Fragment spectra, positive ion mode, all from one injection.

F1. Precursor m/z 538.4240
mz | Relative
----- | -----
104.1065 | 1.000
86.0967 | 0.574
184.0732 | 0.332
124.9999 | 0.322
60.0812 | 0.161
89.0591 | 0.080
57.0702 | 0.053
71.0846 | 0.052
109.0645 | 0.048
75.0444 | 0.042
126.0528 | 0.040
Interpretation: Ion C28H61NO6P+, likely [M+H]+ of C28H60NO6P; structure open. Class: Glycerophospholipids. Confidence 0.86. Observed at 6.5 min.
Peak assignments: 57.0702 C4H9+; 60.0812 C3H10N+; 71.0846 C5H11+; 75.0444 C3H7O2+; 86.0967 C5H12N+; 104.1065 C5H14NO+; 109.0645 C7H9O+; 124.9999 C2H6O4P+

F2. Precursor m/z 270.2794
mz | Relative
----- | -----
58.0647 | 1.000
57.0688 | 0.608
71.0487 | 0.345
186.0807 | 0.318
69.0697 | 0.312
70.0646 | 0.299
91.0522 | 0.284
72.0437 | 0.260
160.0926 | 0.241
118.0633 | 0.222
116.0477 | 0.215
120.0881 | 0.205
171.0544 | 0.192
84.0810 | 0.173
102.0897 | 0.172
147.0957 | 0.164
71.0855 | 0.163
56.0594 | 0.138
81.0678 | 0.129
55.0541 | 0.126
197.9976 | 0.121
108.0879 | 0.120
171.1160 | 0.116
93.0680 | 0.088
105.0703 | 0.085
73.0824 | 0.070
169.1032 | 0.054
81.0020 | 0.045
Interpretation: Ion C17H36NO+, likely [M+H]+ of C17H35NO; structure open. Observed at 6.5 min.

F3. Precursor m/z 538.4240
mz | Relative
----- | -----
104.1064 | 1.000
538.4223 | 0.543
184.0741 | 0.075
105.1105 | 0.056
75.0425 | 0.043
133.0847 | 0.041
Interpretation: Ion C28H61NO6P+, likely [M+H]+ of C28H60NO6P; structure open. Class: Glycerophospholipids. Confidence 0.90. Observed at 6.5 min.
Peak assignments: 104.1064 C5H14NO+; 538.4223 C28H61NO6P+ (precursor)
Structure candidates for C28H60NO6P [M+H]+, most likely first: CC(C)CCCC(C)CCCC(C)CCCC(C)CCC(OP(=O)([O-])OCC[N+](C)(C)C)C(O)CO 6%; CCCCCCCCCCCCCCCCCCOCC(COP(=O)([O-])OCC[N+](C)(C)C)OCC 5%; CC(C)CCCC(C)CCCC(C)CCCC(C)CCOCC(O)COP(=O)([O-])OCC[N+](C)(C)C (in silico) 3%; not listed 86%

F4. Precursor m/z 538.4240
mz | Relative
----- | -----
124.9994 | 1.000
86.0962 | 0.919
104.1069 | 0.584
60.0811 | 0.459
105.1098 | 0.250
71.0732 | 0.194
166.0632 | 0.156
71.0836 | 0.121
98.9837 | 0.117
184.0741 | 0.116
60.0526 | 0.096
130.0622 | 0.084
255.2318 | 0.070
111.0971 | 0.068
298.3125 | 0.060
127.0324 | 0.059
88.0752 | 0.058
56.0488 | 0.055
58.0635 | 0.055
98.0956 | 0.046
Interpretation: Ion C28H61NO6P+, likely [M+H]+ of C28H60NO6P; structure open. Confidence 0.83. Observed at 6.5 min.
Peak assignments: 56.0488 C3H6N+; 60.0811 C3H10N+; 86.0962 C5H12N+; 88.0752 C4H10NO+; 98.0956 C6H12N+; 98.9837 H4O4P+; 104.1069 C5H14NO+; 124.9994 C2H6O4P+; 166.0632 C5H13NO3P+; 255.2318 C16H31O2+

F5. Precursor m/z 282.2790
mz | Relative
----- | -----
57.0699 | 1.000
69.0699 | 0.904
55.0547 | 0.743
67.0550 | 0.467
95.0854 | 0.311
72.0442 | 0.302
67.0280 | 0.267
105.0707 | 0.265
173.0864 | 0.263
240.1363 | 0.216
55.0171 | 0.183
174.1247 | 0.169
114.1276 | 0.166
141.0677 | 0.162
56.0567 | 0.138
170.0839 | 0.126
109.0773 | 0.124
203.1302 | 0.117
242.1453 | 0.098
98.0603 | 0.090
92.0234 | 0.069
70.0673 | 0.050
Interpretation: Ion C18H36NO+, likely [M+H]+ of C18H35NO; structure open. Confidence 0.72. Observed at 6.5 min.
Peak assignments: 55.0171 C3H3O+; 55.0547 C4H7+; 57.0699 C4H9+; 67.0550 C5H7+; 69.0699 C5H9+; 72.0442 C3H6NO+; 95.0854 C7H11+; 98.0603 C5H8NO+; 105.0707 C8H9+; 114.1276 C7H16N+

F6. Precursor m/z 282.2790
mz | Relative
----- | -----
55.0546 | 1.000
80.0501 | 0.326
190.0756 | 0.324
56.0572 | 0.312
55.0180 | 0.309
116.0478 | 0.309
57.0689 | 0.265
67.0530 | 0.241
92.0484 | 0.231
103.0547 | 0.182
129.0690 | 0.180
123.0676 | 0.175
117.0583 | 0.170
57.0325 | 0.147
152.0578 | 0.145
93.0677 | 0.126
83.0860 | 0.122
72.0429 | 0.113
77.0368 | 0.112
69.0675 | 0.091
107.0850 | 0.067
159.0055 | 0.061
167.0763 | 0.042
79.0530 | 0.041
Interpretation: Composition C18H36NO+; not identified further. Observed at 6.5 min.

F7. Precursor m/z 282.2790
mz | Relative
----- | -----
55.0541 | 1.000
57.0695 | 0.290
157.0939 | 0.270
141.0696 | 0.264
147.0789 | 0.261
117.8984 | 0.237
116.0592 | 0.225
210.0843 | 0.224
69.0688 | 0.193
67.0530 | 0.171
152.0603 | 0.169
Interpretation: Composition C18H36NO+; not identified further. Observed at 6.5 min.

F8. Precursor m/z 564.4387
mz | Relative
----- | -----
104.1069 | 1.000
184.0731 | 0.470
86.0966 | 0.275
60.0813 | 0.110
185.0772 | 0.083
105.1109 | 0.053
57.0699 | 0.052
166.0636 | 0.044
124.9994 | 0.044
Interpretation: Ion C30H63NO6P+, likely [M+H]+ of C30H62NO6P; structure open. Class: Glycerophospholipids. Confidence 0.90. Observed at 6.5 min.
Peak assignments: 57.0699 C4H9+; 60.0813 C3H10N+; 86.0966 C5H12N+; 104.1069 C5H14NO+; 124.9994 C2H6O4P+; 166.0636 C5H13NO3P+

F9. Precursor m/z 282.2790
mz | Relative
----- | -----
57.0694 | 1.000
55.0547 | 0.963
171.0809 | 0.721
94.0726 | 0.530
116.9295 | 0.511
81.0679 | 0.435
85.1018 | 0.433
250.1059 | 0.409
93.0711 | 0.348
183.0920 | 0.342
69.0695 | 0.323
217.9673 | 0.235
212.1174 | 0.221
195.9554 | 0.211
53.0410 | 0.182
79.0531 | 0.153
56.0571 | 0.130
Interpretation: Composition C18H36NO+; not identified further. Much of the strong signal is not assigned to this ion. Observed at 6.5 min.

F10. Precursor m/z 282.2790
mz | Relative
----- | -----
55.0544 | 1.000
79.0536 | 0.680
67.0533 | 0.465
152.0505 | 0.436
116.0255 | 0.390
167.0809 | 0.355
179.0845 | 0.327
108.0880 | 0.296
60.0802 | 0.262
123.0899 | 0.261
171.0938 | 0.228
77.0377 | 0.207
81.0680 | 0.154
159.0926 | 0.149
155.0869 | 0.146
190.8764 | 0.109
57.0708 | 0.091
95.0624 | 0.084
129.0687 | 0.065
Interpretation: Composition C18H36NO+; not identified further. Observed at 6.5 min.

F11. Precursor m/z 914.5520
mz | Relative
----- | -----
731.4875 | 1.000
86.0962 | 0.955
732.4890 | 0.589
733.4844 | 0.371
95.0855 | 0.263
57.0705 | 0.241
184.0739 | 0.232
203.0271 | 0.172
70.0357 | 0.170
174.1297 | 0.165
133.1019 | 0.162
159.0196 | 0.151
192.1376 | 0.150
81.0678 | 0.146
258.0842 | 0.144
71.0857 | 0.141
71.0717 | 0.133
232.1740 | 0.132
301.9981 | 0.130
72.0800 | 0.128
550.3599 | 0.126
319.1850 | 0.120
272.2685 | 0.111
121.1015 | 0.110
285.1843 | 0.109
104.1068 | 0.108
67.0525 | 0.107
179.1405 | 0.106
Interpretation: Fragments with one fitting formula: 133.1019 C10H13+, 121.1015 C9H13+, 104.1068 C5H14NO+, 95.0855 C7H11+, 86.0962 C5H12N+, 72.0800 C4H10N+, 71.0857 C5H11+, 57.0705 C4H9+. Observed at 6.5 min.

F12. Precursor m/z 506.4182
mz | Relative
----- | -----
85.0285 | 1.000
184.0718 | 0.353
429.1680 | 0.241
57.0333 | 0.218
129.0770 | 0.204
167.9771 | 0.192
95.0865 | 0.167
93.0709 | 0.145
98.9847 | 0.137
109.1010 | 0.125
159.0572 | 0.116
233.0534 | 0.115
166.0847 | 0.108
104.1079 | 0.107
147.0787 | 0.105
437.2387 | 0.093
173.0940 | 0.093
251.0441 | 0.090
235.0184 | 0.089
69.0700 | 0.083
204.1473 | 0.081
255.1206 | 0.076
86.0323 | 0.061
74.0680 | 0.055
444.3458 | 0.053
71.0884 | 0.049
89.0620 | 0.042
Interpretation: Fragments with one fitting formula: 109.1010 C8H13+, 85.0285 C4H5O2+, 69.0700 C5H9+, 57.0333 C3H5O+. Observed at 6.6 min.

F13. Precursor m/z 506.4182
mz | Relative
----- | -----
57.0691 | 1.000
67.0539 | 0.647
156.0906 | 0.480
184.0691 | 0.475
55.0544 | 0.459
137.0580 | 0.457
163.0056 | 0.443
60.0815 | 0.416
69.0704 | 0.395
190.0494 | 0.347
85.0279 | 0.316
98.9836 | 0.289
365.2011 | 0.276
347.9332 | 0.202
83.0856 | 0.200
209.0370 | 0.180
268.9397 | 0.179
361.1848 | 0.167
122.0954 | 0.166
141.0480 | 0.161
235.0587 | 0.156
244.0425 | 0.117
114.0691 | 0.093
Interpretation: Tentatively the lipid CAR 22:0 (C29H57NO4, [M+Na]+). This ion alone may not settle the call. Confidence 0.63. Observed at 6.6 min.
Peak assignments: 55.0544 C4H7+; 57.0691 C4H9+; 60.0815 C3H10N+; 67.0539 C5H7+; 69.0704 C5H9+; 83.0856 C6H11+; 85.0279 C4H5O2+; 122.0954 C8H12N+; 137.0580 C6H10NaO2+

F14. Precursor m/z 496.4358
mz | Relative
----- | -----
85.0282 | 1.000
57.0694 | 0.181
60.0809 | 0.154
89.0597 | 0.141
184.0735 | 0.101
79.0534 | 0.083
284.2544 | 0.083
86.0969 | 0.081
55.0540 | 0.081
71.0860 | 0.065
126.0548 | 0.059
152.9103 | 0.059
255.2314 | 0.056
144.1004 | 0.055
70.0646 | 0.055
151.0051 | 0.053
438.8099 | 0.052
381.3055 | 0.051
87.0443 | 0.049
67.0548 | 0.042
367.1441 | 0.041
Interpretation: Probably CAR 23:1, C30H57NO4, as [M+H]+. Confidence 0.75. Observed at 6.6 min.
Peak assignments: 55.0540 C4H7+; 57.0694 C4H9+; 60.0809 C3H10N+; 67.0548 C5H7+; 70.0646 C4H8N+; 71.0860 C5H11+; 79.0534 C6H7+; 85.0282 C4H5O2+; 86.0969 C5H12N+; 87.0443 C4H7O2+; 126.0548 C6H8NO2+; 255.2314 C16H31O2+

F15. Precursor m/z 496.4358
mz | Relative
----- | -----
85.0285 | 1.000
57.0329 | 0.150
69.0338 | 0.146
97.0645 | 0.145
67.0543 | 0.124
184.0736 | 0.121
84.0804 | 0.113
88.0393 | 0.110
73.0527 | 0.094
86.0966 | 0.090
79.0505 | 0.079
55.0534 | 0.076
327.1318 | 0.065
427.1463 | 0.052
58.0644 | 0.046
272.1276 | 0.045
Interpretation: Probably CAR 23:1, C30H57NO4, as [M+H]+. Confidence 0.79. Observed at 6.6 min.
Peak assignments: 55.0534 C4H7+; 57.0329 C3H5O+; 58.0644 C3H8N+; 67.0543 C5H7+; 69.0338 C4H5O+; 84.0804 C5H10N+; 85.0285 C4H5O2+; 86.0966 C5H12N+; 88.0393 C3H6NO2+; 97.0645 C6H9O+

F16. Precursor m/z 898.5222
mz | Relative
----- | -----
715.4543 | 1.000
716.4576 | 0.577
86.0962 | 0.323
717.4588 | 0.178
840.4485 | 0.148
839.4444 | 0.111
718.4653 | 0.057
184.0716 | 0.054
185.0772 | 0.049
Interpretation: Ion C48H78NNaO11P+, likely [M+Na]+ of C48H78NO11P; structure open. Class: Glycerophospholipids. Confidence 0.85. Observed at 6.6 min.
Peak assignments: 86.0962 C5H12N+; 839.4444 C45H69NaO11P+ (loss of C3H9N)

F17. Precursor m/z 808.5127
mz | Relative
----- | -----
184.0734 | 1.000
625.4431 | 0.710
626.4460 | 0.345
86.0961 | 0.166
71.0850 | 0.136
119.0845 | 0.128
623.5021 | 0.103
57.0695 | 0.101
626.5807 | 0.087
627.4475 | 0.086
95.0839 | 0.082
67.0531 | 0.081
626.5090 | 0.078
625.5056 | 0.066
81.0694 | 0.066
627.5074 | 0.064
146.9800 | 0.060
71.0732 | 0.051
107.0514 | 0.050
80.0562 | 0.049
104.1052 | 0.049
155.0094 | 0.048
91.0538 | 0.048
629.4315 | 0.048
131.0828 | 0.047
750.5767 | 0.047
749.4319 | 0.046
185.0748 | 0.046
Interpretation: Tentative composition C44H75NO10P+. Confidence 0.65. Observed at 6.7 min.
Peak assignments: 57.0695 C4H9+; 71.0850 C5H11+; 81.0694 C6H9+; 86.0961 C5H12N+; 91.0538 C7H7+; 119.0845 C9H11+; 155.0094 C3H8O5P+; 625.5056 C37H69O7+; 629.4315 C38H62O5P+

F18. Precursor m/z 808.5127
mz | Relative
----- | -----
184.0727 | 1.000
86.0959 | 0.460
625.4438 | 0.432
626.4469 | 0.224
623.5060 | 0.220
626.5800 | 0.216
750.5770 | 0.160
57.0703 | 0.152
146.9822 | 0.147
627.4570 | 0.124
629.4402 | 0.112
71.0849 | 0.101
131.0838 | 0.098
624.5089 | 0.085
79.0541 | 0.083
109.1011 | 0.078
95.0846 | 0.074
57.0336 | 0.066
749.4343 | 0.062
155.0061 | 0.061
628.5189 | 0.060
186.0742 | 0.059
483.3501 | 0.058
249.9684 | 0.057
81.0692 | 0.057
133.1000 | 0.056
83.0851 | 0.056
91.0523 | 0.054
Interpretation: Tentative composition C44H75NO10P+. Confidence 0.65. Observed at 6.8 min.
Peak assignments: 57.0336 C3H5O+; 57.0703 C4H9+; 71.0849 C5H11+; 79.0541 C6H7+; 81.0692 C6H9+; 83.0851 C6H11+; 86.0959 C5H12N+; 95.0846 C7H11+; 109.1011 C8H13+; 627.4570 C32H68O9P+; 749.4343 C41H66O10P+ (loss of C3H9N)

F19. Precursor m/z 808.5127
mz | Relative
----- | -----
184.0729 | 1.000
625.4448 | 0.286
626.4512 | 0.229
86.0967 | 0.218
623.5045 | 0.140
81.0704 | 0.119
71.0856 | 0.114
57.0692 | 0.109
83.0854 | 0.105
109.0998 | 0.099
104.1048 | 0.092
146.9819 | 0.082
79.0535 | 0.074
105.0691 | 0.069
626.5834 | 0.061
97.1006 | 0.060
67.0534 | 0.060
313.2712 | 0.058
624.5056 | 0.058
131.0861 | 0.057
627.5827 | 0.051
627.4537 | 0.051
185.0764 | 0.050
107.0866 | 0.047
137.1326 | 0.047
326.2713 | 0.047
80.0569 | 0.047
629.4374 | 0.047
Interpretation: Tentative composition C44H75NO10P+. Confidence 0.65. Observed at 6.8 min.
Peak assignments: 57.0692 C4H9+; 67.0534 C5H7+; 71.0856 C5H11+; 79.0535 C6H7+; 81.0704 C6H9+; 83.0854 C6H11+; 86.0967 C5H12N+; 97.1006 C7H13+; 105.0691 C8H9+; 131.0861 C10H11+; 137.1326 C10H17+; 623.5045 C41H67O4+

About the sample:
Organism or sample type: Tunicata
Acquired on: 6545 Q-TOF LC/MS
Study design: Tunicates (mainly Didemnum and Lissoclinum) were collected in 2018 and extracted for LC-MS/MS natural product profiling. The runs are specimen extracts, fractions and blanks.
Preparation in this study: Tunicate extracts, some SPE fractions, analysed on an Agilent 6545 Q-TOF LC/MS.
Material: tunicate
Method: Agilent 6545 Q-TOF LC/MS
Dataset: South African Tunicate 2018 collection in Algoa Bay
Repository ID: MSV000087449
